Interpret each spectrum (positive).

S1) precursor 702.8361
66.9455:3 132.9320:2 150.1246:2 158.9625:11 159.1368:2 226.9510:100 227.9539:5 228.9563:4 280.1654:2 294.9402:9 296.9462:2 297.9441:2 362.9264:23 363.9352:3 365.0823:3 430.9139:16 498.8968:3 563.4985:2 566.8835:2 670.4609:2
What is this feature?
Probably not a sample metabolite as such: salt cluster ion, C7H9N2O21Na9K+. Retention time: 12.4 min.

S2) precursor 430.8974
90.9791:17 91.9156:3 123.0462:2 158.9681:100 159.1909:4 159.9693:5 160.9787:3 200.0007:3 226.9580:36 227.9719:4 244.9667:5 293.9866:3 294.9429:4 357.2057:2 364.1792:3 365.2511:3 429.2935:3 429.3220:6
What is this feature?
Likely inorganic or metal-containing ion. Retention time: 12.7 min.

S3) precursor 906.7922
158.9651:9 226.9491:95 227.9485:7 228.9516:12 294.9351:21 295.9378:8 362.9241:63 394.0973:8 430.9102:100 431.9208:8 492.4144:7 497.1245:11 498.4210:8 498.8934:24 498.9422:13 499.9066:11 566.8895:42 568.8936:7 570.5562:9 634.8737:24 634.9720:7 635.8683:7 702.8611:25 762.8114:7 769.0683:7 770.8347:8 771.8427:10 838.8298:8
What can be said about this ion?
Probably not a sample metabolite as such: salt cluster ion, C10H15O27S2Na12+. This scan alone may not settle the call. Retention time: 12.7 min.

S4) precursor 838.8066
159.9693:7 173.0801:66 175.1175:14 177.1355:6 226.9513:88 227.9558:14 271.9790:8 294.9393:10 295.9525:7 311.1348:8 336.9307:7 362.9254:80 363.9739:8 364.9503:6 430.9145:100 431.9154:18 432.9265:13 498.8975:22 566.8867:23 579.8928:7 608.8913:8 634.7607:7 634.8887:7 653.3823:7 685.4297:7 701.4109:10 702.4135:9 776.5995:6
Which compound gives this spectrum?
Probably not a sample metabolite as such: salt cluster ion, C9H11N2O25Na11K+. This scan alone may not settle the call. Retention time: 11.8 min.

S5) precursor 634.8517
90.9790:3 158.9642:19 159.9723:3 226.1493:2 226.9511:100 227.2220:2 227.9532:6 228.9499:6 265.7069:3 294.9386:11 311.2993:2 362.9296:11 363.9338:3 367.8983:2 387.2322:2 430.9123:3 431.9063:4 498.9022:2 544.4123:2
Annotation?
Likely inorganic or metal-containing ion. Retention time: 11.8 min.

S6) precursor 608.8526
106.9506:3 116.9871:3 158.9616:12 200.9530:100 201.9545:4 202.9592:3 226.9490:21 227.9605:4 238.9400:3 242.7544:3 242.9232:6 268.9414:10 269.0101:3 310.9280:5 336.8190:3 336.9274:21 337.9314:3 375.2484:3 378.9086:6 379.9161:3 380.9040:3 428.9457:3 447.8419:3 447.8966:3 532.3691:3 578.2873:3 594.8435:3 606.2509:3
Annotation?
Likely inorganic or metal-containing ion. This scan alone may not settle the call. Retention time: 13.2 min.

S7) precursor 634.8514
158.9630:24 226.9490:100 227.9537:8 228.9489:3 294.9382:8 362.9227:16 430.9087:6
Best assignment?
Likely inorganic or metal-containing ion. Retention time: 13.0 min.

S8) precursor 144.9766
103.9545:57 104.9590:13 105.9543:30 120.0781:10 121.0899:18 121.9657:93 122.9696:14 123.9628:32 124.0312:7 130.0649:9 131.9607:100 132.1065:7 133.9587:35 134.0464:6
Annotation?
Likely inorganic or metal-containing ion. Retention time: 12.0 min.

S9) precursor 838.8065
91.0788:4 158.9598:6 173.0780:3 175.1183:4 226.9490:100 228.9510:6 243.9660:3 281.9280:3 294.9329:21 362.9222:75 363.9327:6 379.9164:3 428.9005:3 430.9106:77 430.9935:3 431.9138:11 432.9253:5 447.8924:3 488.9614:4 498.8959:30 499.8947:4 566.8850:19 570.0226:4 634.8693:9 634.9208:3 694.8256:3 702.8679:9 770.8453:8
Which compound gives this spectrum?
Probably not a sample metabolite as such: salt cluster ion, C9H11N2O25Na11K+. Retention time: 13.0 min.

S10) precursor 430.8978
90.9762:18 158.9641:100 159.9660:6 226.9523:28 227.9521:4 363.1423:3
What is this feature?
Likely inorganic or metal-containing ion. Retention time: 13.1 min.

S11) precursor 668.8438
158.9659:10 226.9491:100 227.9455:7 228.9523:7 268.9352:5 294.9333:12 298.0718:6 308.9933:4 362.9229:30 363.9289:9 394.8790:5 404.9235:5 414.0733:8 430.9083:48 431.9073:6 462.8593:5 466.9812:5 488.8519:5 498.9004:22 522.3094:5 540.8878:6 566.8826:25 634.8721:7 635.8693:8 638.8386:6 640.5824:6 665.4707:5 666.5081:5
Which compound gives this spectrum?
Likely inorganic or metal-containing ion. Retention time: 13.0 min.

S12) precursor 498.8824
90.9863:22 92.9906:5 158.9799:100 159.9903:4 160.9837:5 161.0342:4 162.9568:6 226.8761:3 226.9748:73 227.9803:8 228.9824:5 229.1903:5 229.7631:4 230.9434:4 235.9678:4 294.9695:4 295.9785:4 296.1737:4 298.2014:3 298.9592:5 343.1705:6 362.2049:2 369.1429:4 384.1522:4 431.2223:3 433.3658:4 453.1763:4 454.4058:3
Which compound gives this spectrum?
Likely inorganic or metal-containing ion. Retention time: 12.7 min.

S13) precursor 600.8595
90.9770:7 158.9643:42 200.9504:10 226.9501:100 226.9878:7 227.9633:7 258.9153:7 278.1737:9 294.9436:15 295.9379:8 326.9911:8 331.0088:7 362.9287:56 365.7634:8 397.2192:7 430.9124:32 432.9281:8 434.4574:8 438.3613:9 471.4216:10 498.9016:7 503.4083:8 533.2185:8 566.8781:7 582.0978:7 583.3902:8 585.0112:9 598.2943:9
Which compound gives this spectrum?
Likely inorganic or metal-containing ion. Retention time: 12.4 min.

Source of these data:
Organism or sample type: Acropora yongei
Acquired on: maXis
Study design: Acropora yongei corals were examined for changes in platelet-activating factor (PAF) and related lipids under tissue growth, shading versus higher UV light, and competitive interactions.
Extract: 70% methanol
Material: coral tissue extract
Method: C18 UPLC, positive ESI, maXis Q-TOF
Title: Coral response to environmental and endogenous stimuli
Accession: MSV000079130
